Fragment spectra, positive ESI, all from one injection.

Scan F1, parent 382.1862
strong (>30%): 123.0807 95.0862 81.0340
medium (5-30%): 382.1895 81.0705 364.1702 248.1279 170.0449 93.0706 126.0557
Ion C19H28NO7+, likely [M+H]+ of C19H27NO7; structure open. (p = 0.81). RT = 10.4 min

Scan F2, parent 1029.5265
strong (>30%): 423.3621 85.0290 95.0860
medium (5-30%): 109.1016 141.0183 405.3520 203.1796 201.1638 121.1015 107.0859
[M+H]+ of C51H80O21; probably Pisumsaponin I, CC1OC(OC2C(OC3C(OC4CCC5(C)C(CCC6(C)C5CC=C5C7CC(C)(C)CC(OC(=O)CC(=O)O)C7(C)CCC56C)C4(C)CO)OC(C(=O)O)C(O)C3O)OC(CO)C(O)C2O)C(O)C(O)C1O or a near isomer. (p = 0.81). RT = 10.3 min.
Possible structures for C51H80O21 [M+H]+ (probability): Pisumsaponin I, CC1OC(OC2C(OC3C(OC4CCC5(C)C(CCC6(C)C5CC=C5C7CC(C)(C)CC(OC(=O)CC(=O)O)C7(C)CCC56C)C4(C)CO)OC(C(=O)O)C(O)C3O)OC(CO)C(O)C2O)C(O)C(O)C1O 0.08; 3-(4'O-Malonyl)Rha(1-2)Gal(1-2)GluA-Soyasaponenol B( NMR), CC1OC(OC2C(OC3C(OC4CCC5(C)C(CCC6(C)C5CC=C5C7CC(C)(C)CC(O)C7(C)CCC56C)C4(C)CO)OC(C(=O)O)C(O)C3O)OC(CO)C(O)C2O)C(O)C(O)C1OC(=O)CC(=O)O 0.06; none of these 0.86

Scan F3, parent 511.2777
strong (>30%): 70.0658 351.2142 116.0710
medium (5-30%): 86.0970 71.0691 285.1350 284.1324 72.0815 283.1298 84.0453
Low-mass fragments fit 116.0710 C5H10NO2+, 86.0970 C5H12N+, 72.0815 C4H10N+. No confident formula. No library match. RT = 9.2 min

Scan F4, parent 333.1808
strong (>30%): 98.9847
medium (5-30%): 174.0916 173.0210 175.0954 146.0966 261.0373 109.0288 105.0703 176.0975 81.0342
Tentative composition C18H25N2O4+. This scan alone may not settle the call. Some main peaks are unassigned, so the spectrum may be mixed. RT = 9.7 min

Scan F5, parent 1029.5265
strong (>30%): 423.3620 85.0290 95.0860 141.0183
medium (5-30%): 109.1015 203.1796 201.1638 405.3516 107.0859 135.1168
[M+H]+ of C51H80O21; probably Pisumsaponin I, CC1OC(OC2C(OC3C(OC4CCC5(C)C(CCC6(C)C5CC=C5C7CC(C)(C)CC(OC(=O)CC(=O)O)C7(C)CCC56C)C4(C)CO)OC(C(=O)O)C(O)C3O)OC(CO)C(O)C2O)C(O)C(O)C1O or a near isomer. (p = 0.80). RT = 10.1 min.
Possible structures for C51H80O21 [M+H]+ (probability): Pisumsaponin I, CC1OC(OC2C(OC3C(OC4CCC5(C)C(CCC6(C)C5CC=C5C7CC(C)(C)CC(OC(=O)CC(=O)O)C7(C)CCC56C)C4(C)CO)OC(C(=O)O)C(O)C3O)OC(CO)C(O)C2O)C(O)C(O)C1O 0.08; 3-(4'O-Malonyl)Rha(1-2)Gal(1-2)GluA-Soyasaponenol B( NMR), CC1OC(OC2C(OC3C(OC4CCC5(C)C(CCC6(C)C5CC=C5C7CC(C)(C)CC(O)C7(C)CCC56C)C4(C)CO)OC(C(=O)O)C(O)C3O)OC(CO)C(O)C2O)C(O)C(O)C1OC(=O)CC(=O)O 0.06; none of these 0.86

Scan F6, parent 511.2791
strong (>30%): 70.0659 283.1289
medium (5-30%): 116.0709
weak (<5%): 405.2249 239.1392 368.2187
Tentative composition C29H39N2O6+. This scan alone may not settle the call. (p = 0.64). RT = 9.7 min

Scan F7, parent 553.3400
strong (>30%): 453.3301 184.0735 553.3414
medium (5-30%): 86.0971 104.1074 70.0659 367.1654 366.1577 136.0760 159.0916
Low-mass fragments fit 159.0916 C10H11N2+, 136.0760 C8H10NO+, 104.1074 C5H14NO+, 86.0971 C5H12N+. No confident formula. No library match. RT = 9.8 min

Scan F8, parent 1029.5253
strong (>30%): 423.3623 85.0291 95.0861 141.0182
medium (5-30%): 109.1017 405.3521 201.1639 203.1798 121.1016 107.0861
[M+H]+ of C51H80O21; probably Pisumsaponin I, CC1OC(OC2C(OC3C(OC4CCC5(C)C(CCC6(C)C5CC=C5C7CC(C)(C)CC(OC(=O)CC(=O)O)C7(C)CCC56C)C4(C)CO)OC(C(=O)O)C(O)C3O)OC(CO)C(O)C2O)C(O)C(O)C1O or a near isomer. (p = 0.81). RT = 10.2 min.
Possible structures for C51H80O21 [M+H]+ (probability): Pisumsaponin I, CC1OC(OC2C(OC3C(OC4CCC5(C)C(CCC6(C)C5CC=C5C7CC(C)(C)CC(OC(=O)CC(=O)O)C7(C)CCC56C)C4(C)CO)OC(C(=O)O)C(O)C3O)OC(CO)C(O)C2O)C(O)C(O)C1O 0.08; 3-(4'O-Malonyl)Rha(1-2)Gal(1-2)GluA-Soyasaponenol B( NMR), CC1OC(OC2C(OC3C(OC4CCC5(C)C(CCC6(C)C5CC=C5C7CC(C)(C)CC(O)C7(C)CCC56C)C4(C)CO)OC(C(=O)O)C(O)C3O)OC(CO)C(O)C2O)C(O)C(O)C1OC(=O)CC(=O)O 0.06; none of these 0.86

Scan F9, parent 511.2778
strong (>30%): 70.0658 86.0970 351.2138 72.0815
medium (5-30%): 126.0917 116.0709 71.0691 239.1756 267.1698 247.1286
Low-mass fragments fit 126.0917 C7H12NO+, 116.0709 C5H10NO2+, 86.0970 C5H12N+. No confident formula. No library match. RT = 9.2 min

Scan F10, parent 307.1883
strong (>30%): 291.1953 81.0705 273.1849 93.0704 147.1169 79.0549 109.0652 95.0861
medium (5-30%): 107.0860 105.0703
Low-mass fragments fit 109.0652 C7H9O+, 107.0860 C8H11+, 105.0703 C8H9+, 95.0861 C7H11+, 93.0704 C7H9+, 81.0705 C6H9+, 79.0549 C6H7+. No confident formula. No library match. RT = 10.2 min

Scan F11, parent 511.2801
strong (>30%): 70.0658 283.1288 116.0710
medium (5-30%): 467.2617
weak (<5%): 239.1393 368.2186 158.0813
Ion C29H39N2O6+, likely [M+H]+ of C29H38N2O6; structure open. This scan alone may not settle the call. (p = 0.91). RT = 10.3 min

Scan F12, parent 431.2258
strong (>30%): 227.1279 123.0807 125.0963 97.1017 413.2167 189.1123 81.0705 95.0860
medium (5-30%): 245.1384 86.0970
Neutral losses: H2O to 413.2167. Low-mass fragments fit 125.0963 C8H13O+, 123.0807 C8H11O+, 97.1017 C7H13+, 95.0860 C7H11+, 86.0970 C5H12N+, 81.0705 C6H9+. No confident formula. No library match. RT = 9.3 min

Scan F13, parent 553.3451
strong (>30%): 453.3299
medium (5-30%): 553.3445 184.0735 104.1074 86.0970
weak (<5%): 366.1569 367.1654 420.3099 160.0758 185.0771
Low-mass fragments fit 104.1074 C5H14NO+, 86.0970 C5H12N+. No confident formula. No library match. RT = 9.8 min

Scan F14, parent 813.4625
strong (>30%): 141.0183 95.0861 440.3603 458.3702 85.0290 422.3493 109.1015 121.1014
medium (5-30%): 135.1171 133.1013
Tentatively Kudzusaponin SA1, CC1(C)CC2C3=CCC4C5(C)CCC(OC6OC(C(=O)O)C(O)C(O)C6OC6OC(CO)C(O)C(O)C6O)C(C)(CO)C5CCC4(C)C3(C)CCC2(C)C(O)C1O or a related isomer (C42H68O15, [M+H]+). (p = 0.51). RT = 10.0 min

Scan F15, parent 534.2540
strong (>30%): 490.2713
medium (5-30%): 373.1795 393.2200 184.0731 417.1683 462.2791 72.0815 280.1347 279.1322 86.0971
No confident formula. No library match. RT = 10.3 min

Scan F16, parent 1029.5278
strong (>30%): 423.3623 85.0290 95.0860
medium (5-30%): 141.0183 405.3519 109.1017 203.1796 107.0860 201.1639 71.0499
[M+H]+ of C51H80O21; probably Pisumsaponin I, CC1OC(OC2C(OC3C(OC4CCC5(C)C(CCC6(C)C5CC=C5C7CC(C)(C)CC(OC(=O)CC(=O)O)C7(C)CCC56C)C4(C)CO)OC(C(=O)O)C(O)C3O)OC(CO)C(O)C2O)C(O)C(O)C1O or a near isomer. (p = 0.75). RT = 10.1 min.
Possible structures for C51H80O21 [M+H]+ (probability): Pisumsaponin I, CC1OC(OC2C(OC3C(OC4CCC5(C)C(CCC6(C)C5CC=C5C7CC(C)(C)CC(OC(=O)CC(=O)O)C7(C)CCC56C)C4(C)CO)OC(C(=O)O)C(O)C3O)OC(CO)C(O)C2O)C(O)C(O)C1O 0.10; none of these 0.90

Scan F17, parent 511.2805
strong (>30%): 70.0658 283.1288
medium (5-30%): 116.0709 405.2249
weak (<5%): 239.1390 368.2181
Ion C29H39N2O6+, likely [M+H]+ of C29H38N2O6; structure open. This scan alone may not settle the call. (p = 0.71). RT = 9.7 min

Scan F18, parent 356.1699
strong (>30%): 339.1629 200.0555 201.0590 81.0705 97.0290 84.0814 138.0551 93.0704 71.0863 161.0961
Low-mass fragments fit 161.0961 C11H13O+, 138.0551 C7H8NO2+, 97.0290 C5H5O2+, 93.0704 C7H9+, 84.0814 C5H10N+, 81.0705 C6H9+. No confident formula. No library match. RT = 9.3 min

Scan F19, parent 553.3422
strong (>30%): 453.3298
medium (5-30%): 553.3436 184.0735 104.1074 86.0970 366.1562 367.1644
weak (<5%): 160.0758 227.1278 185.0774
Low-mass fragments fit 104.1074 C5H14NO+, 86.0970 C5H12N+. No confident formula. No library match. RT = 9.9 min

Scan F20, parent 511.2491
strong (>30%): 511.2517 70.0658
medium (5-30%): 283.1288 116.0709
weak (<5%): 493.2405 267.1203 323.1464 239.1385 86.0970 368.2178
Neutral losses: H2O to 493.2405. Low-mass fragments fit 116.0709 C5H10NO2+. No confident formula. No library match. RT = 10.1 min

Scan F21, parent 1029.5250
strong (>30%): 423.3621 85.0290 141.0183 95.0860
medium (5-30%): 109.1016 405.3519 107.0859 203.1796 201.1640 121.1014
[M+H]+ of C51H80O21; probably Pisumsaponin I, CC1OC(OC2C(OC3C(OC4CCC5(C)C(CCC6(C)C5CC=C5C7CC(C)(C)CC(OC(=O)CC(=O)O)C7(C)CCC56C)C4(C)CO)OC(C(=O)O)C(O)C3O)OC(CO)C(O)C2O)C(O)C(O)C1O or a near isomer. (p = 0.80). RT = 10.3 min.
Possible structures for C51H80O21 [M+H]+ (probability): Pisumsaponin I, CC1OC(OC2C(OC3C(OC4CCC5(C)C(CCC6(C)C5CC=C5C7CC(C)(C)CC(OC(=O)CC(=O)O)C7(C)CCC56C)C4(C)CO)OC(C(=O)O)C(O)C3O)OC(CO)C(O)C2O)C(O)C(O)C1O 0.08; 3-(4'O-Malonyl)Rha(1-2)Gal(1-2)GluA-Soyasaponenol B( NMR), CC1OC(OC2C(OC3C(OC4CCC5(C)C(CCC6(C)C5CC=C5C7CC(C)(C)CC(O)C7(C)CCC56C)C4(C)CO)OC(C(=O)O)C(O)C3O)OC(CO)C(O)C2O)C(O)C(O)C1OC(=O)CC(=O)O 0.06; none of these 0.86

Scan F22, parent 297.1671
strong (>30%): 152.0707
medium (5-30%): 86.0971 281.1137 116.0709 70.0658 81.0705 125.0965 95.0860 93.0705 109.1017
Low-mass fragments fit 125.0965 C8H13O+, 116.0709 C5H10NO2+, 109.1017 C8H13+, 95.0860 C7H11+, 93.0705 C7H9+, 86.0971 C5H12N+, 81.0705 C6H9+, 70.0658 C4H8N+. No confident formula. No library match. RT = 9.2 min

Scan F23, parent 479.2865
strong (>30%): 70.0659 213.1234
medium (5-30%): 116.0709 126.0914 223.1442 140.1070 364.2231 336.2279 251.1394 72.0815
Low-mass fragments fit 140.1070 C8H14NO+, 126.0914 C7H12NO+, 116.0709 C5H10NO2+. No confident formula. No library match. RT = 9.2 min

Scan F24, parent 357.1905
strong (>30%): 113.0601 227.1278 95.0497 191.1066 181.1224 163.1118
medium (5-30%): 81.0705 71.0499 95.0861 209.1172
Low-mass fragments fit 163.1118 C11H15O+, 113.0601 C6H9O2+, 95.0861 C7H11+, 95.0497 C6H7O+, 81.0705 C6H9+. No confident formula. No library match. RT = 9.5 min

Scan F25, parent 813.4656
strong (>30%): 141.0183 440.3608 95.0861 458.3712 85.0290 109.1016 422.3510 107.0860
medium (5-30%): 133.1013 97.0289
Low-mass fragments fit 141.0183 C6H5O4+, 133.1013 C10H13+, 109.1016 C8H13+, 107.0860 C8H11+, 97.0289 C5H5O2+, 95.0861 C7H11+, 85.0290 C4H5O2+. No confident formula. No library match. RT = 9.9 min

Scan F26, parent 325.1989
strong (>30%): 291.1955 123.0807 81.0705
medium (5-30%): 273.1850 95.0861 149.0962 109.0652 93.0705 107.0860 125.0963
Tentative composition C16H30NaO5+. The call may need more than this one scan. (p = 0.57). RT = 9.4 min

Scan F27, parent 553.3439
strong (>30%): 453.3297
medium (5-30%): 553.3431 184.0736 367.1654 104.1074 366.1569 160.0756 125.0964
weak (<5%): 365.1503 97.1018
Low-mass fragments fit 160.0756 C10H10NO+, 125.0964 C8H13O+, 104.1074 C5H14NO+. No confident formula. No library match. RT = 9.9 min

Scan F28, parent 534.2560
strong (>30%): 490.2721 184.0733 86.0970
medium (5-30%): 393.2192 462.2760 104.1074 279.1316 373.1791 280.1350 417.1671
Low-mass fragments fit 104.1074 C5H14NO+, 86.0970 C5H12N+. No confident formula. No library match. RT = 10.4 min

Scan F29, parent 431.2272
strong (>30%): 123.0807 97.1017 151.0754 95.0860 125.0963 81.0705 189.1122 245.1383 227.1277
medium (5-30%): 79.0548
Tentative composition C21H35O9+. RT = 9.5 min

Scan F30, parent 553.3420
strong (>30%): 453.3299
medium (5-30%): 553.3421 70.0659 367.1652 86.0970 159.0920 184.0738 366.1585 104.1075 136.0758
Low-mass fragments fit 159.0920 C10H11N2+, 136.0758 C8H10NO+, 104.1075 C5H14NO+, 86.0970 C5H12N+. No confident formula. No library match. RT = 9.9 min

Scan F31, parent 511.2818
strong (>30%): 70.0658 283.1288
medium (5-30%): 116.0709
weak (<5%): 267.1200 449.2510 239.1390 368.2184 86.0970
Ion C29H39N2O6+, likely [M+H]+ of C29H38N2O6; structure open. This scan alone may not settle the call. (p = 0.76). RT = 10.0 min

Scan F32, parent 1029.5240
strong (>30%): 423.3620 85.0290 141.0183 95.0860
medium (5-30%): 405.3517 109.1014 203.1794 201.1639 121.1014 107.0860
[M+H]+ of C51H80O21; probably Pisumsaponin I, CC1OC(OC2C(OC3C(OC4CCC5(C)C(CCC6(C)C5CC=C5C7CC(C)(C)CC(OC(=O)CC(=O)O)C7(C)CCC56C)C4(C)CO)OC(C(=O)O)C(O)C3O)OC(CO)C(O)C2O)C(O)C(O)C1O or a near isomer. (p = 0.75). RT = 10.3 min.
Possible structures for C51H80O21 [M+H]+ (probability): Pisumsaponin I, CC1OC(OC2C(OC3C(OC4CCC5(C)C(CCC6(C)C5CC=C5C7CC(C)(C)CC(OC(=O)CC(=O)O)C7(C)CCC56C)C4(C)CO)OC(C(=O)O)C(O)C3O)OC(CO)C(O)C2O)C(O)C(O)C1O 0.10; none of these 0.90

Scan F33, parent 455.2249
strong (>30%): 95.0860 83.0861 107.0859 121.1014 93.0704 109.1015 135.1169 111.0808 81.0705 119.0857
Tentative composition C21H36NaO9+. The call may need more than this one scan. (p = 0.65). RT = 9.7 min

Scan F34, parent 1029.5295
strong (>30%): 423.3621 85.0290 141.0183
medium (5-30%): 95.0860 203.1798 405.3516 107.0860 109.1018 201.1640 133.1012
[M+H]+ of C51H80O21; probably Pisumsaponin I, CC1OC(OC2C(OC3C(OC4CCC5(C)C(CCC6(C)C5CC=C5C7CC(C)(C)CC(OC(=O)CC(=O)O)C7(C)CCC56C)C4(C)CO)OC(C(=O)O)C(O)C3O)OC(CO)C(O)C2O)C(O)C(O)C1O or a near isomer. (p = 0.75). RT = 10.1 min.
Possible structures for C51H80O21 [M+H]+ (probability): Pisumsaponin I, CC1OC(OC2C(OC3C(OC4CCC5(C)C(CCC6(C)C5CC=C5C7CC(C)(C)CC(OC(=O)CC(=O)O)C7(C)CCC56C)C4(C)CO)OC(C(=O)O)C(O)C3O)OC(CO)C(O)C2O)C(O)C(O)C1O 0.10; none of these 0.90

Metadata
Source: Streptomyces clavuligerus
Acquired on: Q Exactive
Genotype: wild type
Extract: PBS
Medium: SY
Data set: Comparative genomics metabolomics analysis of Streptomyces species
